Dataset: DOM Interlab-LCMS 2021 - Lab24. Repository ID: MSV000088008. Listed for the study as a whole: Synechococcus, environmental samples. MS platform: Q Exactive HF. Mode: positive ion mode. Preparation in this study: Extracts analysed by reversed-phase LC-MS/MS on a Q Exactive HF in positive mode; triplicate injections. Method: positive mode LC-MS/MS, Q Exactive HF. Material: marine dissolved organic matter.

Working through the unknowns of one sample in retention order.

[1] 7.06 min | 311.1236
311.124:100[C14H19N2O6+ (precursor)] 293.114:36[C14H17N2O5+ loss of H2O] 224.128:17[C12H18NO3+ loss of C2HNO3] 293.149:16 265.119:11[C13H17N2O4+ loss of CH2O2] 294.097:9[C14H16NO6+ loss of NH3] 267.134:8[C13H19N2O4+ loss of CO2] 206.118:8[C12H16NO2+ loss of C2H3NO4] 275.104:7 279.098:6[C13H15N2O5+ loss of CH4O] 136.076:6[C8H10NO+ loss of C6H9NO5] 249.124:5[C13H17N2O3+ loss of CH2O3] 294.133:5 248.092:5[C13H14NO4+ loss of CH5NO2] 247.108:5[C13H15N2O3+ loss of CH2O2 + H2O] 251.103:5[C12H15N2O4+ loss of C2H4O2] 265.155:4 276.086:4[C14H14NO5+ loss of H2O + NH3] 275.139:4 204.102:4[C12H14NO2+ loss of C2H5NO4] 86.096:4[C5H12N+] 266.102:4[C13H16NO5+ loss of CH3NO] 222.112:3[C12H16NO3+ loss of C2H3NO3] 165.055:3[C9H9O3+ loss of C5H10N2O3] 231.113:3[C13H15N2O2+ loss of CH4O4] 206.081:3[C11H12NO3+ loss of C3H7NO3] 205.097:3[C11H13N2O2+ loss of C3H6O4] 189.091:3[C12H13O2+ loss of C2H6N2O4] 276.123:3 279.134:3 162.091:3[C10H12NO+ loss of C4H7NO5] 233.092:3[C12H13N2O3+ loss of C2H6O3] 247.096:3 250.108:3[C13H16NO4+ loss of CH3NO2] 223.108:3[C11H15N2O3+ loss of C3H4O3] 219.113:3[C12H15N2O2+ loss of C2H4O4]
What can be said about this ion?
Likely formula C14H18N2O6 ([M+H]+, ion C14H19N2O6+).

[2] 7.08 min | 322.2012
322.201:100[C18H28NO4+ (precursor)] 138.055:9[C7H8NO2+ loss of C11H20O2] 304.118:5 168.066:4[C8H10NO3+ loss of C10H18O] 186.076:3[C8H12NO4+ loss of C10H16] 290.123:3 126.055:3[C6H8NO2+ loss of C12H20O2] 305.114:3 70.065:2[C4H8N+] 144.066:2[C6H10NO3+ loss of C12H18O] 277.118:2 272.113:2 304.081:2 276.123:1 304.192:1[C18H26NO3+ loss of H2O] 290.160:1 233.129:1 98.060:1[C5H8NO+] 260.128:1[C15H18NO3+ loss of C3H10O] 258.113:1 286.107:1 194.081:1[C10H12NO3+ loss of C8H16O] 152.071:1[C8H10NO2+ loss of C10H18O2] 84.044:1[C4H6NO+] 195.065:1[C10H11O4+ loss of C8H17N] 276.087:1 124.076:1[C7H10NO+ loss of C11H18O3] 86.096:1[C5H12N+] 287.103:1 135.044:1[C8H7O2+ loss of C10H21NO2] 142.086:1[C7H12NO2+ loss of C11H16O2] 123.104:1 263.102:1 134.060:1[C8H8NO+ loss of C10H20O3] 160.097:1[C7H14NO3+ loss of C11H14O] 278.138:1
Identity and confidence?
Ion formula probably C18H28NO4+.

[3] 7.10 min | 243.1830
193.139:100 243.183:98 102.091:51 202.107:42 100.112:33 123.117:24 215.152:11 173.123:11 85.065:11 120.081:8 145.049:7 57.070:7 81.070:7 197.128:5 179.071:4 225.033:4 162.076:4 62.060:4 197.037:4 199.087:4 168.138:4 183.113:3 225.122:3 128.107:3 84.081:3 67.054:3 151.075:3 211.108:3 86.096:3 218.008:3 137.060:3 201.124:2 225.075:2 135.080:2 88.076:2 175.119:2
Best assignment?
Precursor loses C2H4 to 215.152. Small ions: 123.117 C9H15+, 120.081 C8H10N+, 102.091 C5H12NO+, 100.112 C6H14N+, 81.070 C6H9+, 57.070 C4H9+. No formula scored well. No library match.

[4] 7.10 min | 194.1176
194.118:100[C11H16NO2+ (precursor)] 176.107:8[C11H14NO+ loss of H2O] 176.071:4 166.086:4[C9H12NO2+ loss of C2H4] 162.091:3[C10H12NO+ loss of CH4O] 148.112:3[C10H14N+ loss of CH2O2] 148.076:2[C9H10NO+ loss of C2H6O] 176.035:2 121.088:1[C8H11N+•] 134.060:1[C8H8NO+ loss of C3H8O] 91.054:1[C7H7+ loss of C4H9NO2] 162.055:1 136.062:1 170.973:1 134.096:1[C9H12N+ loss of C2H4O2] 176.144:1 145.050:1 152.071:1[C8H10NO2+ loss of C3H6] 166.050:1 147.117:1
What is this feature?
Likely formula C11H15NO2 ([M+H]+, ion C11H16NO2+).

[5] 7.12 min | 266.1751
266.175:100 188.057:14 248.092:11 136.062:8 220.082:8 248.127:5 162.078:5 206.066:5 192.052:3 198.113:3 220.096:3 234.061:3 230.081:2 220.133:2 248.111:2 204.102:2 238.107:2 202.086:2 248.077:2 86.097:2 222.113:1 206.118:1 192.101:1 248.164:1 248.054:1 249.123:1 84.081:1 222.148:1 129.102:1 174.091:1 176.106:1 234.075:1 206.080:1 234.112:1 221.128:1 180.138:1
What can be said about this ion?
Ion formula probably C15H24NO3+. A better scan would help confirm this.

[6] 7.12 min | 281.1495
281.149:100[C14H21N2O4+ (precursor)] 263.139:15[C14H19N2O3+ loss of H2O] 263.103:11 245.129:6[C14H17N2O2+ loss of 2 H2O] 237.123:5[C12H17N2O3+ loss of C2H4O] 193.134:4[C11H17N2O+ loss of C3H4O3] 221.092:4[C11H13N2O3+ loss of C3H8O] 264.123:4[C14H18NO4+ loss of NH3] 235.108:4[C12H15N2O3+ loss of C2H6O] 136.062:3 207.113:3[C11H15N2O2+ loss of C3H6O2] 162.041:3 219.113:2[C12H15N2O2+ loss of C2H6O2] 264.087:2 219.149:2[C13H19N2O+ loss of CH2O3] 235.143:2[C13H19N2O2+ loss of CH2O2] 249.087:2 205.097:2[C11H13N2O2+ loss of C3H8O2] 245.092:2 263.065:2 236.092:1[C12H14NO4+ loss of C2H7N] 217.097:1[C12H13N2O2+ loss of C2H8O2] 120.081:1[C8H10N+ loss of C6H11NO4] 192.102:1[C11H14NO2+ loss of C3H7NO2] 191.118:1[C11H15N2O+ loss of C3H6O3] 178.086:1[C10H12NO2+ loss of C4H9NO2] 136.076:1[C8H10NO+ loss of C6H11NO3] 218.081:1[C12H12NO3+ loss of C2H9NO] 218.117:1[C13H16NO2+ loss of CH5NO2] 249.123:1[C13H17N2O3+ loss of CH4O] 177.102:1[C10H13N2O+ loss of C4H8O3] 220.096:1[C12H14NO3+ loss of C2H7NO] 217.086:1[C13H13O3+ loss of CH8N2O] 166.086:1[C9H12NO2+ loss of C5H9NO2] 175.075:1[C11H11O2+ loss of C3H10N2O2] 193.097:1[C10H13N2O2+ loss of C4H8O2]
Identity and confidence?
Ion formula C14H21N2O4+; adduct and structure open. A better scan would help confirm this.

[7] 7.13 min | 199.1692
111.117:100[C8H15+ loss of C4H8O2] 69.070:97[C5H9+ loss of C7H14O2] 167.090:31 83.086:21[C6H11+ loss of C6H12O2] 139.039:20 131.118:16 114.091:16 55.055:15[C4H7+ loss of C8H16O2] 137.096:15[C9H13O+ loss of C3H10O] 163.148:15[C12H19+ loss of 2 H2O] 93.070:14[C7H9+ loss of C5H14O2] 153.055:14 181.086:14 107.086:13[C8H11+ loss of C4H12O2] 97.101:13[C7H13+ loss of C5H10O2] 135.081:13 121.101:13[C9H13+ loss of C3H10O2] 137.060:12 111.044:12 199.169:11[C12H23O2+ (precursor)] 81.070:11[C6H9+ loss of C6H14O2] 139.076:11 153.091:10 181.050:10 95.086:10[C7H11+ loss of C5H12O2] 123.081:10 163.076:9 71.049:9[C4H7O+ loss of C8H16O] 97.065:9[C6H9O+ loss of C6H14O] 57.070:9[C4H9+ loss of C8H14O2] 111.081:8[C7H11O+ loss of C5H12O] 59.049:8[C3H7O+ loss of C9H16O] 181.159:8[C12H21O+ loss of H2O] 95.049:8[C6H7O+ loss of C6H16O] 109.101:7[C8H13+ loss of C4H10O2] 181.122:7
Best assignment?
Likely formula C12H22O2 ([M+H]+, ion C12H23O2+).

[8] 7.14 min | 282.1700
282.170:100[C15H24NO4+ (precursor)] 236.128:18[C13H18NO3+ loss of C2H6O] 224.092:9[C11H14NO4+ loss of C4H10] 178.086:8[C10H12NO2+ loss of C5H12O2] 264.122:6 194.118:6[C11H16NO2+ loss of C4H8O2] 151.075:6[C9H11O2+ loss of C6H13NO2] 264.086:5 149.096:5[C10H13O+ loss of C5H11NO3] 240.123:4[C12H18NO4+ loss of C3H6] 264.158:4 191.107:4[C12H15O2+ loss of C3H9NO2] 74.024:3[C2H4NO2+] 222.112:3[C12H16NO3+ loss of C3H8O] 215.056:3 236.092:2 218.118:2[C13H16NO2+ loss of C2H8O2] 246.076:2 160.076:2 206.081:2 176.107:1[C11H14NO+ loss of C4H10O3] 246.112:1 220.096:1[C12H14NO3+ loss of C3H10O] 222.149:1[C13H20NO2+ loss of C2H4O2] 222.076:1 218.081:1 208.097:1[C11H14NO3+ loss of C4H10O] 204.102:1[C12H14NO2+ loss of C3H10O2] 197.044:1 105.070:1[C8H9+ loss of C7H15NO4] 107.085:1[C8H11+ loss of C7H13NO4] 265.119:1 190.086:1 250.070:1 220.133:1[C13H18NO2+ loss of C2H6O2] 264.139:1
What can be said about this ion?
Likely formula C15H23NO4 ([M+H]+, ion C15H24NO4+).

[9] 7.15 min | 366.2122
174.113:100[C8H16NO3+ loss of C8H16O5] 366.212:46[C16H32NO8+ (precursor)] 170.081:26[C8H12NO3+ loss of C8H20O5] 188.128:22[C9H18NO3+ loss of C7H14O5] 334.185:16[C15H28NO7+ loss of CH4O] 88.076:14[C4H10NO+] 188.092:14[C8H14NO4+ loss of C8H18O4] 124.076:13[C7H10NO+] 348.147:13 156.102:12[C8H14NO2+] 112.076:12[C6H10NO+] 348.122:12 348.108:12 128.071:11[C6H10NO2+] 122.027:9 58.065:9[C3H8N+] 349.139:9 132.102:9[C6H14NO2+] 348.159:9 111.044:8[C6H7O2+] 100.076:8[C5H10NO+] 83.049:8[C5H7O+] 142.087:8[C7H12NO2+] 116.071:7[C5H10NO2+] 98.060:7[C5H8NO+] 126.055:7[C6H8NO2+] 86.096:7[C5H12N+] 334.148:6 348.183:6 196.061:6[C9H10NO4+ loss of C7H22O4] 84.045:6[C4H6NO+] 302.103:6 320.113:6 195.026:6 84.081:6[C5H10N+] 223.021:6
What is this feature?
Likely formula C16H31NO8 ([M+H]+, ion C16H32NO8+).

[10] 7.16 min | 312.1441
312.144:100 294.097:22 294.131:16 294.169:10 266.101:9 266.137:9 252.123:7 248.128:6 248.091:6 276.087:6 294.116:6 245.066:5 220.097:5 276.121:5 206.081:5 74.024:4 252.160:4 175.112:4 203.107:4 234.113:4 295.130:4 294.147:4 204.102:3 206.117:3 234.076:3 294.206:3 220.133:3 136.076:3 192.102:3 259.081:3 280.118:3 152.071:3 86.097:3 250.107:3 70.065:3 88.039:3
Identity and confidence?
Ion formula probably C15H22NO6+. This spectrum alone may not be enough to confirm it.

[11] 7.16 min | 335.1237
335.125:100[C16H19N2O6+ (precursor)] 317.114:18[C16H17N2O5+ loss of H2O] 317.150:11 291.134:7[C15H19N2O4+ loss of CO2] 289.120:5[C15H17N2O4+ loss of CH2O2] 273.124:5[C15H17N2O3+ loss of CH2O3] 216.890:3 144.066:3[C6H10NO3+ loss of C10H9NO3] 84.045:3[C4H6NO+] 303.155:3 317.078:3 289.155:3 275.103:3[C14H15N2O4+ loss of C2H4O2] 231.113:2[C13H15N2O2+ loss of C3H4O4] 70.065:2[C4H8N+] 291.171:2 136.076:2[C8H10NO+ loss of C8H9NO5] 158.081:2[C7H12NO3+ loss of C9H7NO3] 102.055:2[C4H8NO2+] 290.102:2[C15H16NO5+ loss of CH3NO] 303.099:2 303.135:2 201.091:2[C13H13O2+ loss of C3H6N2O4] 273.160:2 116.071:2[C5H10NO2+] 229.086:2[C14H13O3+ loss of C2H6N2O3] 111.044:2[C6H7O2+] 124.076:2[C7H10NO+] 194.082:2[C10H12NO3+ loss of C6H7NO3] 317.171:2 285.108:2[C12H17N2O6+ loss of C4H2] 148.076:2[C9H10NO+ loss of C7H9NO5] 318.097:2[C16H16NO6+ loss of NH3] 163.075:2[C10H11O2+ loss of C6H8N2O4] 152.071:1[C8H10NO2+ loss of C8H9NO4] 261.088:1[C13H13N2O4+ loss of C3H6O2]
Which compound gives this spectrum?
Likely formula C16H18N2O6 ([M+H]+, ion C16H19N2O6+).

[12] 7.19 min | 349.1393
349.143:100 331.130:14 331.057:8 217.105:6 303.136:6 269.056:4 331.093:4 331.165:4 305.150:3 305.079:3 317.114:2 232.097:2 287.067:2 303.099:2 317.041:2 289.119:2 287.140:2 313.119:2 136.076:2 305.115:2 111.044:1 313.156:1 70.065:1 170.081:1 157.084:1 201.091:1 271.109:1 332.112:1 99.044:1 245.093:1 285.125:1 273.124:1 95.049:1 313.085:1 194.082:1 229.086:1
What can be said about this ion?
Precursor loses H2O to 331.130, CH4O to 317.114, CO2 to 305.150, C2H6O to 303.099. Small ions: 170.081 C8H12NO3+, 136.076 C8H10NO+, 111.044 C6H7O2+, 99.044 C5H7O2+, 95.049 C6H7O+, 70.065 C4H8N+. No formula scored well. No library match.

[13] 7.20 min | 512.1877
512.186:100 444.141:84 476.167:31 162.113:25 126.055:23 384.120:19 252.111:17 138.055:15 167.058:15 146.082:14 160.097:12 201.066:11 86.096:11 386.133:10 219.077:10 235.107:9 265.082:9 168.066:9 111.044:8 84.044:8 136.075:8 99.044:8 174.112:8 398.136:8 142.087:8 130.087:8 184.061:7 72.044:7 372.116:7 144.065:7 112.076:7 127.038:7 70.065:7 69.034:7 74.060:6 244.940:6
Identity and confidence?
Precursor loses 2 H2O to 476.167. Small ions: 174.112 C8H16NO3+, 168.066 C8H10NO3+, 162.113 C7H16NO3+, 160.097 C7H14NO3+, 146.082 C6H12NO3+, 144.065 C6H10NO3+, 142.087 C7H12NO2+, 138.055 C7H8NO2+, 136.075 C8H10NO+, 130.087 C6H12NO2+, 126.055 C6H8NO2+, 112.076 C6H10NO+, 111.044 C6H7O2+, 99.044 C5H7O2+, 86.096 C5H12N+, 84.044 C4H6NO+, 74.060 C3H8NO+, 72.044 C3H6NO+, 70.065 C4H8N+, 69.034 C4H5O+. Formula candidates: C22H30N3O11+, score 0.19. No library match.

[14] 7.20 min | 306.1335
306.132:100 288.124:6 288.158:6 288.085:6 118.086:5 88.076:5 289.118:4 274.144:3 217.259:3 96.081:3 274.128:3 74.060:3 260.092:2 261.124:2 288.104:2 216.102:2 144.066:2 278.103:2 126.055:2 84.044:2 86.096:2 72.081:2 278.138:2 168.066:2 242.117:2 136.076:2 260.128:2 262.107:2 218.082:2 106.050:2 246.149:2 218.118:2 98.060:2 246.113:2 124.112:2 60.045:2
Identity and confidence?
Precursor loses H2O to 288.124, CO to 278.138, C2H4 to 278.103, C2H6O to 260.092. Small ions: 168.066 C8H10NO3+, 144.066 C6H10NO3+, 136.076 C8H10NO+, 126.055 C6H8NO2+, 124.112 C8H14N+, 118.086 C5H12NO2+, 106.050 C3H8NO3+, 98.060 C5H8NO+, 96.081 C6H10N+, 88.076 C4H10NO+, 86.096 C5H12N+, 84.044 C4H6NO+, 74.060 C3H8NO+, 72.081 C4H10N+, 60.045 C2H6NO+. Often a marker: 136.076 (tyrosine immonium), 86.096 (leucine or isoleucine immonium), 84.044 (glutamate or glutamine fragment); isomers are possible. No formula scored well. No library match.

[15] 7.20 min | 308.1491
308.149:100[C16H22NO5+ (precursor)] 290.100:13 138.055:12[C7H8NO2+ loss of C9H14O3] 290.139:7[C16H20NO4+ loss of H2O] 174.112:6[C8H16NO3+ loss of C8H6O2] 262.107:6[C14H16NO4+ loss of C2H6O] 291.134:6 276.146:6 290.120:6 168.066:6[C8H10NO3+ loss of C8H12O2] 126.055:4[C6H8NO2+ loss of C10H14O3] 144.066:4[C6H10NO3+ loss of C10H12O2] 186.076:4[C8H12NO4+ loss of C8H10O] 170.082:4[C8H12NO3+ loss of C8H10O2] 261.973:3 244.097:3[C14H14NO3+ loss of C2H8O2] 248.091:3 280.118:3[C14H18NO5+ loss of C2H4] 290.175:3 217.055:3 276.106:3 263.139:3 84.081:3[C5H10N+] 86.096:3[C5H12N+] 88.076:3[C4H10NO+] 84.044:3[C4H6NO+] 246.112:2[C14H16NO3+ loss of C2H6O2] 202.086:2[C12H12NO2+ loss of C4H10O3] 248.127:2[C14H18NO3+ loss of C2H4O2] 291.098:2 290.153:2 70.065:2[C4H8N+] 272.091:2 262.071:2 290.065:2 124.076:2[C7H10NO+ loss of C9H12O4]
Identity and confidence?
Ion formula probably C16H22NO5+. This ion alone may not settle the call.

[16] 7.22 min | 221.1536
175.087:100 193.159:77[C13H21O+ loss of CO] 203.118:70 221.154:59[C14H21O2+ (precursor)] 161.096:46[C11H13O+ loss of C3H8O] 165.091:44[C10H13O2+ loss of C4H8] 203.081:43 177.102:41 137.096:40[C9H13O+ loss of C5H8O] 111.081:40[C7H11O+ loss of C7H10O] 193.097:33 135.117:32[C10H15+ loss of C4H6O2] 175.148:32[C13H19+ loss of CH2O2] 153.091:25[C9H13O2+ loss of C5H8] 109.101:24[C8H13+ loss of C6H8O2] 158.060:24 57.070:24[C4H9+ loss of C10H12O2] 121.065:20[C8H9O+ loss of C6H12O] 171.125:19 107.086:19[C8H11+ loss of C6H10O2] 133.101:14[C10H13+ loss of C4H8O2] 179.082:13 119.086:13[C9H11+ loss of C5H10O2] 175.123:12 193.133:12 93.070:12[C7H9+ loss of C7H12O2] 203.180:12 171.085:12 204.102:11 151.112:10[C10H15O+ loss of C4H6O] 130.065:10 95.086:10[C7H11+ loss of C7H10O2] 111.044:10[C6H7O2+ loss of C8H14] 203.045:9 175.112:9[C12H15O+ loss of C2H6O] 83.086:9[C6H11+ loss of C8H10O2]
Annotation?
Ion formula C14H21O2+; adduct and structure open.
Chance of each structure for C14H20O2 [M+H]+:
  2,6-Di-tert-butyl-1,4-benzoquinone, CC(C)(C)C1=CC(=O)C=C(C(C)(C)C)C1=O, p=8%
  3,5-Di-tert-butyl-o-benzoquinone, CC(C)(C)C1=CC(=O)C(=O)C(C(C)(C)C)=C1, p=4%
  CC(C)(C)C1=CC(=O)C(C(C)(C)C)=CC1=O, p=4%
  something else, p=84%
